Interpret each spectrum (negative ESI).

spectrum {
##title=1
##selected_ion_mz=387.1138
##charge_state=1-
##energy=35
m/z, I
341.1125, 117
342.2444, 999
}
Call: Ion formula probably C13H23O13-. This scan alone may not settle the call. Much of the strong signal is not assigned to this ion. Eluted at 18.2 min.

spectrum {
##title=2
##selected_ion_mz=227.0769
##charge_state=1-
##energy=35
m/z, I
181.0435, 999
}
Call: Ion formula probably C7H15O8-. This scan alone may not settle the call. Much of the strong signal is not assigned to this ion. Eluted at 18.4 min.

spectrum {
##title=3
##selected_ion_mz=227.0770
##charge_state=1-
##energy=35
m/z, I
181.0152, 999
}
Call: Ion formula probably C7H15O8-. This scan alone may not settle the call. Much of the strong signal is not assigned to this ion. Eluted at 18.5 min.

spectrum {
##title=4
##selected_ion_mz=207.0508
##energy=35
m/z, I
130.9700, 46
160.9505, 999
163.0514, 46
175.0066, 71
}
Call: Ion formula probably C7H11O7-. This scan alone may not settle the call. Much of the strong signal is not assigned to this ion. Eluted at 18.6 min.

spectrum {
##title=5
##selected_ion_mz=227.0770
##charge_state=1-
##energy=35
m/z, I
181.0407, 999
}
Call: Ion formula C7H15O8-; adduct and structure open. Another ion of the same compound would help confirm this. Much of the strong signal is not assigned to this ion. Eluted at 19.1 min.

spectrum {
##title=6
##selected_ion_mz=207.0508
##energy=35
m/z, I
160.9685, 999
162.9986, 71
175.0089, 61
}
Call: Ion formula C7H11O7-; adduct and structure open. This scan alone may not settle the call. Much of the strong signal is not assigned to this ion. Eluted at 19.2 min.

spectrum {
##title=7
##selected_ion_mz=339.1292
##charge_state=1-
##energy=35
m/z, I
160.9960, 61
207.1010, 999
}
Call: Ion formula C13H23O10-; adduct and structure open. This scan alone may not settle the call. Eluted at 19.6 min.

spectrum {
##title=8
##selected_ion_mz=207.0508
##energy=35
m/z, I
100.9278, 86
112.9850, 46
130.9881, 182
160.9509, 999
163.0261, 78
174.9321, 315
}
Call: Ion formula probably C7H11O7-. This scan alone may not settle the call. Much of the strong signal is not assigned to this ion. Eluted at 19.9 min.

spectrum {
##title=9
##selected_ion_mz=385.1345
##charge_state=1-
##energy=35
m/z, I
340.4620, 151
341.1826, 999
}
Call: Ion formula probably C14H25O12-. This scan alone may not settle the call. Much of the strong signal is not assigned to this ion. Eluted at 20.0 min.

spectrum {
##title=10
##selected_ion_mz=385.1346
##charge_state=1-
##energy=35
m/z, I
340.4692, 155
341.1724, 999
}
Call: Ion formula probably C14H25O12-. This scan alone may not settle the call. Much of the strong signal is not assigned to this ion. Eluted at 20.0 min.

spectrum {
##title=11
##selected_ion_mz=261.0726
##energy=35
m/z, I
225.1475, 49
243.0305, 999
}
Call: Ion formula C9H13N2O7-; adduct and structure open. This scan alone may not settle the call. Much of the strong signal is not assigned to this ion. Eluted at 20.1 min.

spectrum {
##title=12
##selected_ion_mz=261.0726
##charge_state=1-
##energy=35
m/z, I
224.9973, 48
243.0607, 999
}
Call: Ion formula C9H13N2O7-; adduct and structure open. This scan alone may not settle the call. Eluted at 20.1 min.

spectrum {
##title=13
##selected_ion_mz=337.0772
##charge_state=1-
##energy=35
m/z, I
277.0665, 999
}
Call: Ion formula C12H17O11-; adduct and structure open. This scan alone may not settle the call. Much of the strong signal is not assigned to this ion. Eluted at 20.1 min.

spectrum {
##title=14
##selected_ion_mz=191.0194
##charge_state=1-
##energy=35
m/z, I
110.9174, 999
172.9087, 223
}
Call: Ion formula C6H7O7-; adduct and structure open. This scan alone may not settle the call. Much of the strong signal is not assigned to this ion. The spectrum may be mixed. Eluted at 20.2 min.

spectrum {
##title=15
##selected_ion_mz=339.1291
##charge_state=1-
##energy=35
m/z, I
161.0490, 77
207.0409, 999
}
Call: Ion formula C13H23O10-; adduct and structure open. This scan alone may not settle the call. Much of the strong signal is not assigned to this ion. Eluted at 20.4 min.

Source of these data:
Listed for the study as a whole: Petroselinum crispum, blank sample
Instrument: LTQ-FT (Thermo Fisher Scientific)
Sample: cultivar: Paramount; treatment: cultivation shelf grown, 34S labeled; tissue: root
Title: LC-MS analysis of parsley
Repository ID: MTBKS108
